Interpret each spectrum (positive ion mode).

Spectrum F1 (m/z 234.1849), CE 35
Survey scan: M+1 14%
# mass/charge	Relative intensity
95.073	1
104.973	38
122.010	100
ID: The ion is C15H24NO+. A better scan would help confirm this. Some main peaks are unassigned, so the spectrum may be mixed. It comes off at 80.5 min.

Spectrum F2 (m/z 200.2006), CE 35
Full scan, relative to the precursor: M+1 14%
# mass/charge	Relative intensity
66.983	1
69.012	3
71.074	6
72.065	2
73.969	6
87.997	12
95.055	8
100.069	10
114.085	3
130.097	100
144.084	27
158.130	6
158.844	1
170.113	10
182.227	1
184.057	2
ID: Ion formula probably C12H26NO+. Some main peaks are unassigned, so the spectrum may be mixed. It comes off at 81.0 min.

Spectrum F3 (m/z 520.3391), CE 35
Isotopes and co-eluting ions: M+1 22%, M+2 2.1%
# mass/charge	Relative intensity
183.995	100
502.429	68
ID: Ion formula probably C26H51NO7P+. A better scan would help confirm this. It comes off at 81.2 min.

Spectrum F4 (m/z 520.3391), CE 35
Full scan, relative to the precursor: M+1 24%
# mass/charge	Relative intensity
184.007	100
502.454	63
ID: Ion formula probably C26H51NO7P+. A better scan would help confirm this. (p = 0.88). It comes off at 81.2 min.

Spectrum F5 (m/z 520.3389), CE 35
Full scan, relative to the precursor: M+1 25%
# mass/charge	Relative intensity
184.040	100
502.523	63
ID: Ion formula probably C26H51NO7P+. A better scan would help confirm this. (p = 0.80). It comes off at 81.3 min.
Peak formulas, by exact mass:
  m/z 184.040 C11H6NO2+

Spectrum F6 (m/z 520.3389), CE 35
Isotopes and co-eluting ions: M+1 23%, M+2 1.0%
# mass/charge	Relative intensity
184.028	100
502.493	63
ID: Ion formula probably C26H51NO7P+. A better scan would help confirm this. (p = 0.71). It comes off at 81.3 min.
Peak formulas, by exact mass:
  m/z 184.028 C8H9O3P+•

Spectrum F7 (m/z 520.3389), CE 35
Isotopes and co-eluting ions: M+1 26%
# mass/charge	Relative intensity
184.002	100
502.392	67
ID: Ion formula probably C26H51NO7P+. A better scan would help confirm this. It comes off at 81.3 min.

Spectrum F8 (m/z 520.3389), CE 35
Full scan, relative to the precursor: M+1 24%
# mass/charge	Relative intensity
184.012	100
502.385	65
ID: Ion formula probably C26H51NO7P+. A better scan would help confirm this. It comes off at 81.4 min.

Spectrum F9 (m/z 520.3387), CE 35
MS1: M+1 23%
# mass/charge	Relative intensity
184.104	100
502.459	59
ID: Ion formula probably C26H51NO7P+. A better scan would help confirm this. Some main peaks are unassigned, so the spectrum may be mixed. It comes off at 81.4 min.

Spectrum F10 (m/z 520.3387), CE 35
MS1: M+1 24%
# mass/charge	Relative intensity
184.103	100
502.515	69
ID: Ion formula probably C26H51NO7P+. A better scan would help confirm this. It comes off at 81.4 min.

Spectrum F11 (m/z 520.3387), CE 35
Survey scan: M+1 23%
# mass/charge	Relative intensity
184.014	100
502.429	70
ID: Ion formula probably C26H51NO7P+. A better scan would help confirm this. (p = 0.88). It comes off at 81.5 min.

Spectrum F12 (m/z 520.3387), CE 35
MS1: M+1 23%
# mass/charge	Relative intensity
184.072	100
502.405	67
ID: Ion formula probably C26H51NO7P+. A better scan would help confirm this. It comes off at 81.5 min.

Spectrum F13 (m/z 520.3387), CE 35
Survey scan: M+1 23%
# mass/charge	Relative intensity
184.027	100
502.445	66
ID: Ion formula probably C26H51NO7P+. A better scan would help confirm this. It comes off at 81.5 min.

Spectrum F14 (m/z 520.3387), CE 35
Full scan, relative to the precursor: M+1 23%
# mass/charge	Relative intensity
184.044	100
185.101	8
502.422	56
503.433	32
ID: Ion formula probably C26H51NO7P+. (p = 0.54). It comes off at 81.5 min.

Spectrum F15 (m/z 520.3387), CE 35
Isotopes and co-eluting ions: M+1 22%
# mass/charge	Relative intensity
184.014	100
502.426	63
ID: Ion formula probably C26H51NO7P+. A better scan would help confirm this. (p = 0.88). It comes off at 81.5 min.

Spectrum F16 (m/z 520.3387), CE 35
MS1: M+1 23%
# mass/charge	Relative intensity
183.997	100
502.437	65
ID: Ion formula probably C26H51NO7P+. A better scan would help confirm this. Some main peaks are unassigned, so the spectrum may be mixed. It comes off at 81.6 min.

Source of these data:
Listed for the study as a whole: Petroselinum crispum, blank sample
Mass spectrometer: LTQ-FT (Thermo Fisher Scientific)
Run details: organism: Petroselinum crispum; tissue: shoot; cultivar: Paramount
Dataset: LC-MS analysis of parsley
Repository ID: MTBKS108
